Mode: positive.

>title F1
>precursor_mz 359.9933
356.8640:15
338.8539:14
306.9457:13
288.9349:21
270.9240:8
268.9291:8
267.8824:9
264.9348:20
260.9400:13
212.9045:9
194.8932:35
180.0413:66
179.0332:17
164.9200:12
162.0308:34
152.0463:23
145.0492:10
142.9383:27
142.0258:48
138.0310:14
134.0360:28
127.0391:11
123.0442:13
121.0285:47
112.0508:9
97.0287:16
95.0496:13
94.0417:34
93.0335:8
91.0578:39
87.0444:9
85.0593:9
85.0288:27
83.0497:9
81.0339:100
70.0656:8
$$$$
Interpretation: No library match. Formula: undetermined. By mass alone: 127.0391 C6H7O3+, 123.0442 C7H7O2+, 112.0508 C4H6N3O+, 97.0287 C5H5O2+, 95.0496 C6H7O+, 93.0335 C6H5O+, 87.0444 C4H7O2+, 85.0288 C4H5O2+, 83.0497 C5H7O+, 81.0339 C5H5O+, 70.0656 C4H8N+. Retention time: 3.4 min.

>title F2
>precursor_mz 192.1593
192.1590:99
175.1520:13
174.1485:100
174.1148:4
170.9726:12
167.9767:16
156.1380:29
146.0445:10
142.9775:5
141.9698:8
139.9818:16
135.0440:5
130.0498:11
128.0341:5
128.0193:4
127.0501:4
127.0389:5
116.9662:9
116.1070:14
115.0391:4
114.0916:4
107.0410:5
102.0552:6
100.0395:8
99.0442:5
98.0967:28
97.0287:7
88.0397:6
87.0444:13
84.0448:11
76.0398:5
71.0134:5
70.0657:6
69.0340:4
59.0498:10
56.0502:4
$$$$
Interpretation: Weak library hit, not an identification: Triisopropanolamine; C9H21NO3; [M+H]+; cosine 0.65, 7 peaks. Formula: undetermined. By mass alone: 116.1070 C6H14NO+, 59.0498 C3H7O+. Retention time: 3.5 min.

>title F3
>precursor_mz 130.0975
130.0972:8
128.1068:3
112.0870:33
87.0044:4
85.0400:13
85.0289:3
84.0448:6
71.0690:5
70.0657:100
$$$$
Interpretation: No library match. Formula: undetermined. By mass alone: 112.0870 C5H10N3+, 85.0400 C3H5N2O+, 84.0448 C4H6NO+, 70.0657 C4H8N+. Retention time: 3.4 min.

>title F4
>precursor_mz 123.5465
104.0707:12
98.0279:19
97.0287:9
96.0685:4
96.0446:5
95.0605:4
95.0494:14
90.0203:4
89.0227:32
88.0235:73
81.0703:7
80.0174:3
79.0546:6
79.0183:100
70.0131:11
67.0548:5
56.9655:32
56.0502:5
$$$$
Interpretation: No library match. Formula: undetermined. Retention time: 3.4 min.

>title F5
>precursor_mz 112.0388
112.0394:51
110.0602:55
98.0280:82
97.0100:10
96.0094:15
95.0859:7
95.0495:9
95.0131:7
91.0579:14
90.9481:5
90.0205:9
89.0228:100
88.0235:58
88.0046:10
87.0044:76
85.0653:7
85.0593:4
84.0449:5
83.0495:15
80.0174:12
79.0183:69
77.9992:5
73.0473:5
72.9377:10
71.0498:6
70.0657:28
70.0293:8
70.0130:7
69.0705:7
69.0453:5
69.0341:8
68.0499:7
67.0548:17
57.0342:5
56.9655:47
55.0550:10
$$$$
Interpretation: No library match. Formula: undetermined. By mass alone: 95.0131 C5H3O2+, 79.0183 C5H3O+, 70.0293 C3H4NO+, 69.0341 C4H5O+, 68.0499 C4H6N+. Retention time: 3.5 min.

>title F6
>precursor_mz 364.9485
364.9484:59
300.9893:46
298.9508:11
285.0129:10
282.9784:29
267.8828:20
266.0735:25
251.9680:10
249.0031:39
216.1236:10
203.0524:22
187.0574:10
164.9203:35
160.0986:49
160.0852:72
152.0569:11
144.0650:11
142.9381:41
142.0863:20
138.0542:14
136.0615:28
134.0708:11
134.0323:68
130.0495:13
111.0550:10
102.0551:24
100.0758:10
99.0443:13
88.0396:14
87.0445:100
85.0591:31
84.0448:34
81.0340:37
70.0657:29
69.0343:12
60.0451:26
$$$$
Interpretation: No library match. Formula: undetermined. By mass alone: 142.0863 C7H12NO2+, 130.0495 C5H8NO3+, 111.0550 C5H7N2O+, 102.0551 C4H8NO2+, 100.0758 C5H10NO+, 99.0443 C5H7O2+, 88.0396 C3H6NO2+, 87.0445 C4H7O2+, 84.0448 C4H6NO+, 81.0340 C5H5O+, 70.0657 C4H8N+, 69.0343 C4H5O+, 60.0451 C2H6NO+. Retention time: 3.4 min.

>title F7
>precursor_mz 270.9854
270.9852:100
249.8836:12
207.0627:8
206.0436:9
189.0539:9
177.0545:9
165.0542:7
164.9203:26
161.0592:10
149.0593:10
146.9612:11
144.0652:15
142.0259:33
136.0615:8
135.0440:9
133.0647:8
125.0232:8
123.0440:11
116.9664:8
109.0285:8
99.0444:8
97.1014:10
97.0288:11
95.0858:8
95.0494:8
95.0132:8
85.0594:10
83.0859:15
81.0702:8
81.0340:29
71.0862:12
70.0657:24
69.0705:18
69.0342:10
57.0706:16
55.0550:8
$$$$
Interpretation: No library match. Formula: undetermined. By mass alone: 70.0657 C4H8N+, 69.0705 C5H9+, 69.0342 C4H5O+, 57.0706 C4H9+, 55.0550 C4H7+. Retention time: 3.5 min.

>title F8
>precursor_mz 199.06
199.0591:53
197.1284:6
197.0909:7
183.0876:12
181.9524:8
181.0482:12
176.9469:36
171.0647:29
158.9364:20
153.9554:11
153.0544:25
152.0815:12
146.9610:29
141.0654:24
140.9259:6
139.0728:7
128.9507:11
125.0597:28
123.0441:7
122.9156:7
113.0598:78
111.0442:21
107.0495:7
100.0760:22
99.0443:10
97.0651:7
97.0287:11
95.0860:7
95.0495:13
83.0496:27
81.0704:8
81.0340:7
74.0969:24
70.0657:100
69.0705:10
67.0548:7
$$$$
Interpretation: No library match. Formula: undetermined. By mass alone: 113.0598 C6H9O2+, 111.0442 C6H7O2+, 107.0495 C7H7O+, 99.0443 C5H7O2+, 97.0651 C6H9O+, 97.0287 C5H5O2+, 95.0860 C7H11+, 95.0495 C6H7O+, 83.0496 C5H7O+, 81.0704 C6H9+, 81.0340 C5H5O+, 69.0705 C5H9+, 67.0548 C5H7+. Retention time: 3.5 min.

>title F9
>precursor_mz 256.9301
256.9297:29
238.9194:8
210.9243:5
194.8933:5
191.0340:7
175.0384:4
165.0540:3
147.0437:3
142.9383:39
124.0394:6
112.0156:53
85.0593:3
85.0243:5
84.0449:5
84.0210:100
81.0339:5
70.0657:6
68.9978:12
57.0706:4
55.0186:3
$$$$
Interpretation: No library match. Formula: undetermined. Retention time: 3.4 min.

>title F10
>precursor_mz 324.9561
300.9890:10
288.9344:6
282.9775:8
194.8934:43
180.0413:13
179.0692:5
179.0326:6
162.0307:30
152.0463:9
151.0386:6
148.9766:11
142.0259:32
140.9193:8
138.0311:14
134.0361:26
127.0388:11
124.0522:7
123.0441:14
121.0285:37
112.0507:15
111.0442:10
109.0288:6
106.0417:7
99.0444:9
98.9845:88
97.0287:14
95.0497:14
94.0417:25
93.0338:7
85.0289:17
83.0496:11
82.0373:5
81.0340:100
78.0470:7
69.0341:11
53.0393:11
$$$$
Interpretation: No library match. Formula: undetermined. By mass alone: 112.0507 C4H6N3O+, 111.0442 C6H7O2+, 109.0288 C6H5O2+, 99.0444 C5H7O2+, 97.0287 C5H5O2+, 95.0497 C6H7O+, 93.0338 C6H5O+, 85.0289 C4H5O2+, 83.0496 C5H7O+, 81.0340 C5H5O+, 69.0341 C4H5O+, 53.0393 C4H5+. Retention time: 3.4 min.

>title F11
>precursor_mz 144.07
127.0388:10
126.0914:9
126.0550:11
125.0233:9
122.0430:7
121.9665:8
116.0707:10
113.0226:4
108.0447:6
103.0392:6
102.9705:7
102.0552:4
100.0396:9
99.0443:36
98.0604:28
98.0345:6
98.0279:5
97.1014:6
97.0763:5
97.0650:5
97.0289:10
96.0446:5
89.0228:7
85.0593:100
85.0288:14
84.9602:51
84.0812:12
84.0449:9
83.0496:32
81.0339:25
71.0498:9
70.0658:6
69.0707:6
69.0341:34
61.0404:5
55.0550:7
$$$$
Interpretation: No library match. Formula: undetermined. By mass alone: 97.1014 C7H13+, 97.0763 C5H9N2+, 69.0707 C5H9+. Retention time: 3.4 min.

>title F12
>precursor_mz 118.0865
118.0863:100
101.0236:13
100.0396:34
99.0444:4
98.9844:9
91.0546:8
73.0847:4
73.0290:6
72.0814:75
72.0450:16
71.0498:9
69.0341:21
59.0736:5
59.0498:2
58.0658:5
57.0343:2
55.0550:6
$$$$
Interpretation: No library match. Formula: undetermined. By mass alone: 73.0290 C3H5O2+, 72.0814 C4H10N+, 72.0450 C3H6NO+, 71.0498 C4H7O+, 58.0658 C3H8N+, 55.0550 C4H7+. Retention time: 3.4 min.

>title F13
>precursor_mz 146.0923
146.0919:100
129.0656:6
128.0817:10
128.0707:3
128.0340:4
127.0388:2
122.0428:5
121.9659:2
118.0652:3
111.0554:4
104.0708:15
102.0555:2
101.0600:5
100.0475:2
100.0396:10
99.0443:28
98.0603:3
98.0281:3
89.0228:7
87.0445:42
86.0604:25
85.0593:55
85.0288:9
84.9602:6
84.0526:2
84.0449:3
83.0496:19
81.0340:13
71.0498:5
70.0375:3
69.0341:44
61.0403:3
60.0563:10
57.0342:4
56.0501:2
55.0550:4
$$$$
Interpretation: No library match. Formula: undetermined. By mass alone: 129.0656 C5H9N2O2+, 128.0817 C5H10N3O+, 104.0708 C4H10NO2+, 101.0600 C5H9O2+, 100.0396 C4H6NO2+, 99.0443 C5H7O2+, 87.0445 C4H7O2+, 85.0288 C4H5O2+, 71.0498 C4H7O+, 69.0341 C4H5O+, 57.0342 C3H5O+. Retention time: 3.5 min.

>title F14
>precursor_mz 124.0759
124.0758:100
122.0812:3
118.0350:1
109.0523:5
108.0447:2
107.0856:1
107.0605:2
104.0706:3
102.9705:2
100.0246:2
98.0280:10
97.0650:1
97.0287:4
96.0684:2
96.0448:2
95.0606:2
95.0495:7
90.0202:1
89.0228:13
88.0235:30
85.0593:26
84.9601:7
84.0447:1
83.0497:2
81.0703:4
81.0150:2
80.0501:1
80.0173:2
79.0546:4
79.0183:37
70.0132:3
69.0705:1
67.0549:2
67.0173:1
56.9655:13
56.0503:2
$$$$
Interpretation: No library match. Formula: undetermined. By mass alone: 108.0447 C6H6NO+, 104.0706 C4H10NO2+, 96.0448 C5H6NO+, 95.0495 C6H7O+, 83.0497 C5H7O+, 81.0703 C6H9+, 79.0546 C6H7+, 79.0183 C5H3O+, 67.0549 C5H7+, 56.0503 C3H6N+. Retention time: 3.5 min.

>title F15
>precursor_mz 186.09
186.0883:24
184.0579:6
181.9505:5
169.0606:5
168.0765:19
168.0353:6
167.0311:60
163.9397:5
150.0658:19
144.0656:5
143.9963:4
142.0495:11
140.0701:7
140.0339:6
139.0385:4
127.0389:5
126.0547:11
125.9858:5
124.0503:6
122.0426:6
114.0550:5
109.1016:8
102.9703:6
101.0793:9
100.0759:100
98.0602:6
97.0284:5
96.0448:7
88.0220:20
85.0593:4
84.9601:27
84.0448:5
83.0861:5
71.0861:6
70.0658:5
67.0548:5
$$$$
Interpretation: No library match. Formula: undetermined. By mass alone: 109.1016 C8H13+, 98.0602 C5H8NO+, 96.0448 C5H6NO+, 71.0861 C5H11+, 70.0658 C4H8N+, 67.0548 C5H7+. Retention time: 3.5 min.

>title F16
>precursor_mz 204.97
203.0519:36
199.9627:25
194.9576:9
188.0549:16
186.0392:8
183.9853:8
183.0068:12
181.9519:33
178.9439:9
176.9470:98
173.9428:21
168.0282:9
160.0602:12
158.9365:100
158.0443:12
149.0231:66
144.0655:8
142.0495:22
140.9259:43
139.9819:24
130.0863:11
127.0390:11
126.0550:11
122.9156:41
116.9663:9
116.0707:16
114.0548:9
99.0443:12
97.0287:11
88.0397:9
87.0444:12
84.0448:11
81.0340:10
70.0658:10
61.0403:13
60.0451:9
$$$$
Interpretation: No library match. Formula: undetermined. Retention time: 3.5 min.

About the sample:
Organism: Nostoc punctiforme
Acquired on: Q Exactive
Study design: Nostoc punctiforme wild type and a pks2 knockout mutant were grown on nitrogen-replete (BG11) and nitrogen-free (BG110) agar. Colonies and surrounding agar were extracted to compare metabolite profiles between mutant and wild type.
Preparation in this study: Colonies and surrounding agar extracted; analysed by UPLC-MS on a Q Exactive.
Extract: colony and surrounding agar
Genotype: wild type
Medium: BG110 agar (no nitrogen)
Strain: ATCC 29133 (PCC 73102)
Project: Nostoc punctiforme ATCC 29133
